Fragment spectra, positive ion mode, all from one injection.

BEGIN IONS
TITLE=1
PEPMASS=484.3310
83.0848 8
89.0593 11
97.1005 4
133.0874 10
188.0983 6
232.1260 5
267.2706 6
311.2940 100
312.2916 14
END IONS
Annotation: Low-mass fragments fit 89.0593 C4H9O2+, 83.0848 C6H11+. RT 7.9 min.

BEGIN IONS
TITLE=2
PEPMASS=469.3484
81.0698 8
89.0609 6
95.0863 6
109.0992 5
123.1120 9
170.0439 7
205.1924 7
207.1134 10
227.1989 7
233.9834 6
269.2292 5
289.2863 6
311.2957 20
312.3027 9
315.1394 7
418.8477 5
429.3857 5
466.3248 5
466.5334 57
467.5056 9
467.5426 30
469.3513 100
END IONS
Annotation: Mass differences fit C6H12O6 to 289.2863. Low-mass fragments fit 95.0863 C7H11+, 81.0698 C6H9+. RT 7.9 min.

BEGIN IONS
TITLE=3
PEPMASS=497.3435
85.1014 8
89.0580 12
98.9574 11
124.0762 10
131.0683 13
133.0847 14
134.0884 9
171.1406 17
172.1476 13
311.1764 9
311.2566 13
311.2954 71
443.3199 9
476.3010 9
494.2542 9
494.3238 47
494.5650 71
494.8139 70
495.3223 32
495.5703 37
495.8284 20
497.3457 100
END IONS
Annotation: Tentative composition C28H49O7+. This scan alone may not settle the call. Much of the strong signal is not assigned to this ion. RT 7.8 min.

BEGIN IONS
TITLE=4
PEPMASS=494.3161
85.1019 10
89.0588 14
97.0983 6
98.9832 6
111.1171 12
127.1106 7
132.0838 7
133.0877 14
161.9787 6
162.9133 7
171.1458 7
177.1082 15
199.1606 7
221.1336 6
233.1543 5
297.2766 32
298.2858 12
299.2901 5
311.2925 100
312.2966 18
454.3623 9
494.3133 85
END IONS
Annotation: Low-mass fragments fit 111.1171 C8H15+, 89.0588 C4H9O2+, 85.1019 C6H13+. RT 7.8 min.

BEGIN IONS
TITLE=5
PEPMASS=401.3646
109.1000 100 C8H13+
127.1112 26 C8H15O+
289.0656 5
297.2823 4
365.3427 27 C24H45O2+ (2 H2O lost)
383.3542 9
384.3557 6
399.2867 7
END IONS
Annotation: Tentative composition C24H49O4+. This ion alone may not settle the call. Confidence 0.76. RT 7.8 min.

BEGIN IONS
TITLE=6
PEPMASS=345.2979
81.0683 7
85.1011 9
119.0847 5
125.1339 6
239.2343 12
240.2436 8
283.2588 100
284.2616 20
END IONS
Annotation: Composition C20H41O4+; not identified further. This scan alone may not settle the call. Much of the strong signal is not assigned to this ion. RT 7.6 min.

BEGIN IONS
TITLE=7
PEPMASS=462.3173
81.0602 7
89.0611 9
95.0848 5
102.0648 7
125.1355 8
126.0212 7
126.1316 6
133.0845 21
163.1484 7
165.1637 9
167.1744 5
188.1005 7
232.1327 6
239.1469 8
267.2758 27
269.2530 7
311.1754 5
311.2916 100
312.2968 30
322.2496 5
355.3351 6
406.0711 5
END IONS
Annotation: Low-mass fragments fit 165.1637 C12H21+, 163.1484 C12H19+, 95.0848 C7H11+. RT 7.9 min.

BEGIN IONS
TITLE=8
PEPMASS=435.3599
95.0826 5
98.9833 100 H4O4P+
99.1150 6
103.0502 4
116.9925 5
127.1441 6
137.1317 5 C10H17+
173.0248 7
267.1738 6
279.2279 4
283.2687 6
310.2813 5
317.2706 4
377.2659 6
398.2039 6
END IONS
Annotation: Composition C24H52O4P+; not identified further. This scan alone may not settle the call. Confidence 0.95. RT 7.7 min.
Structure candidates for C24H51O4P [M+H]+, most likely first: 24% Tris(2-ethylhexyl)phosphate, CCCCC(CC)COP(=O)(OCC(CC)CCCC)OCC(CC)CCCC; 5% didodecyl hydrogen phosphate, CCCCCCCCCCCCOP(=O)(O)OCCCCCCCCCCCC; 3% trioctyl phosphate, CCCCCCCCOP(=O)(OCCCCCCCC)OCCCCCCCC; 68% none of these

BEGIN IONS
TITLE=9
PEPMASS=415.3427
83.0856 5 C6H11+
110.0609 5
111.0420 6
119.0760 6
123.1170 13 C9H15+
159.1147 4
190.9691 6
205.1961 5
229.1950 4
297.2755 5
301.2524 6 C21H33O+ (C3H14O4 lost)
309.2776 100 C20H37O2+ (C4H10O3 lost)
310.2821 21
355.3261 6
413.2878 12
END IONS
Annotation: [M+H]+ of C24H46O5; a weak lead is 2-[2-(2-hydroxyethoxy)ethoxy]ethyl (Z)-octadec-9-enoate, CCCCCCCCC=CCCCCCCCC(=O)OCCOCCOCCO or something close to it. Likely class: Fatty Acyls. This scan alone may not settle the call. Confidence 0.55. RT 7.7 min.
Structure candidates for C24H46O5 [M+H]+, most likely first: 55% 2-[2-(2-hydroxyethoxy)ethoxy]ethyl (Z)-octadec-9-enoate, CCCCCCCCC=CCCCCCCCC(=O)OCCOCCOCCO; 45% none of these

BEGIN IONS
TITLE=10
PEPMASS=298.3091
102.0896 2
142.1134 2
150.1304 3
194.9001 2
244.7932 2
256.2631 43 C16H34NO+ (C3H6 lost)
257.2638 12
258.1426 3
258.2384 2
258.2743 3
268.1137 2
298.3096 100 C19H40NO+ (precursor)
END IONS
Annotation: C19H40NO+; most likely C19H39NO as [M+H]+. No structure assigned. Likely class: Fatty Acyls. This scan alone may not settle the call. Confidence 0.91. RT 7.9 min.
Structure candidates for C19H39NO [M+H]+, most likely first: 10% Hexadecanoic acid propylamide, CCCCCCCCCCCCCCCC(=O)NCCC; 90% none of these

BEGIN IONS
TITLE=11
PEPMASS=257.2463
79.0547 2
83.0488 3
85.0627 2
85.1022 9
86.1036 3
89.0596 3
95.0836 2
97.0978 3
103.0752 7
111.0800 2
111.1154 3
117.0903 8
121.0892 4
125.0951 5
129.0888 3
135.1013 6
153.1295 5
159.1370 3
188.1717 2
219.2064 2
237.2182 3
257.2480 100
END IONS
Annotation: Tentative composition C16H33O2+. RT 7.6 min.

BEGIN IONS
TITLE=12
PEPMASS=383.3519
83.0841 6
87.0427 6
93.0685 5
99.0418 6
107.0885 6
109.1009 100 C8H13+
110.1051 10
127.1116 8 C8H15O+
137.1364 8
147.0473 5
151.1503 5
161.1305 5
173.1179 6 C9H17O3+
212.1906 9
239.2308 8
240.2407 6
321.3084 12
322.3205 6
338.3477 18
365.3439 8
381.1892 6
381.3019 21
END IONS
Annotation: C24H47O3+; most likely C24H46O3 as [M+H]+. No structure assigned. Confidence 0.79. RT 7.8 min.

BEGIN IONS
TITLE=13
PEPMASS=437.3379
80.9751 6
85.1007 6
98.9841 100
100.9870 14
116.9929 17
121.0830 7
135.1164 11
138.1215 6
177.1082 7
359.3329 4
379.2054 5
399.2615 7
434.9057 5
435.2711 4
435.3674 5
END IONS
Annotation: Low-mass fragments fit 135.1164 C10H15+, 85.1007 C6H13+. Formula candidates: C23H50O5P+ (score 0.10, explains 38%). RT 7.7 min.

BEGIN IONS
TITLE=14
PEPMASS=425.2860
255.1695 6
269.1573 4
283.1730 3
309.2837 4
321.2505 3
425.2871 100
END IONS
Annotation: Tentative composition C22H42NaO6+. This scan alone may not settle the call. RT 7.5 min.

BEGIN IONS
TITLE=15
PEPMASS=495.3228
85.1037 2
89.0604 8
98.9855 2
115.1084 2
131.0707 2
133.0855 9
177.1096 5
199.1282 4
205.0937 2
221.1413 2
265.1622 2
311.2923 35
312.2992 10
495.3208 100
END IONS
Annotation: Low-mass fragments fit 131.0707 C6H11O3+, 89.0604 C4H9O2+. RT 7.9 min.

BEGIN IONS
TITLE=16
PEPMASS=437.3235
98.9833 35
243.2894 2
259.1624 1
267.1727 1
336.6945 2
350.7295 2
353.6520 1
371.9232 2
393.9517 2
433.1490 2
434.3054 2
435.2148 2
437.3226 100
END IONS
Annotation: Tentative composition C24H46NaO5+. This ion alone may not settle the call. Confidence 0.65. RT 7.7 min.

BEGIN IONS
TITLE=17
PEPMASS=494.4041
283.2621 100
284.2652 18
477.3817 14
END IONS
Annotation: Composition C26H56NO7+; not identified further. Much of the strong signal is not assigned to this ion. RT 7.5 min.

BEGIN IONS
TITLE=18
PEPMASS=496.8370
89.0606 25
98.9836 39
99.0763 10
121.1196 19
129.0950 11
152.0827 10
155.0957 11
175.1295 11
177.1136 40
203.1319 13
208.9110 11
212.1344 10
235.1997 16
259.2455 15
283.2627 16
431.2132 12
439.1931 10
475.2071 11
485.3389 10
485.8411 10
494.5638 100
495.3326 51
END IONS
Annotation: No annotation. RT 7.6 min.

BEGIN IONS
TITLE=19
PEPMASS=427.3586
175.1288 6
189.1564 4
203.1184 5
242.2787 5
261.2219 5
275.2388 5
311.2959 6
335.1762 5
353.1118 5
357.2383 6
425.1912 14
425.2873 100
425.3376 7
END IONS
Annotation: Composition C29H47O2+; not identified further. This scan alone may not settle the call. Much of the strong signal is not assigned to this ion. RT 7.4 min.

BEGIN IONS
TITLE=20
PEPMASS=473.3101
87.0442 2 C4H7O2+
89.0604 13 C4H9O2+
98.9864 3
99.1221 3
133.0851 9 C6H13O3+
144.0726 2
177.1114 6 C8H17O4+
188.1075 3
199.1293 3
227.1907 2
267.2665 2 C18H35O+
283.1837 2
308.8546 2
311.2940 37 C20H39O2+ (C5H6O6 lost)
312.2946 13
313.2917 3
353.2140 3 C16H33O8+ (C9H12 lost)
371.2273 2
400.4473 3
438.7797 3
471.3293 9
473.3089 100 C25H45O8+ (precursor)
END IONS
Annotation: Tentative composition C25H45O8+. This scan alone may not settle the call. Confidence 0.72. RT 7.9 min.

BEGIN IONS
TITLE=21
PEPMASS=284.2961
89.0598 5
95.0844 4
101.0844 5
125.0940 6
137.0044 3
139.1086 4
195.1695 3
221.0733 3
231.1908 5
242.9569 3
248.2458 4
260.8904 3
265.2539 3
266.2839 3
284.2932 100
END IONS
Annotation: Tentative composition C18H38NO+. This scan alone may not settle the call. RT 7.6 min.

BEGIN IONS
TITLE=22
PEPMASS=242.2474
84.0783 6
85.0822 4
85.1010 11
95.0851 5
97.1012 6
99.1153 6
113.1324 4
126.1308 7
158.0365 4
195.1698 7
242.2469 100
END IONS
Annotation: Composition C15H32NO+; not identified further. RT 7.6 min.

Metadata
Species: Homo sapiens
MS platform: maXis
Study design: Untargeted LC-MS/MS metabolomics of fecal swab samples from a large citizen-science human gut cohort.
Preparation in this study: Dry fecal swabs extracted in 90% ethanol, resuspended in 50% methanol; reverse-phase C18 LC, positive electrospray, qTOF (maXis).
Material: feces
Clinical group: unhealthy (not otherwise specified)
Extract: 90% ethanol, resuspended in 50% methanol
Data set: AmericanGut3K dataset
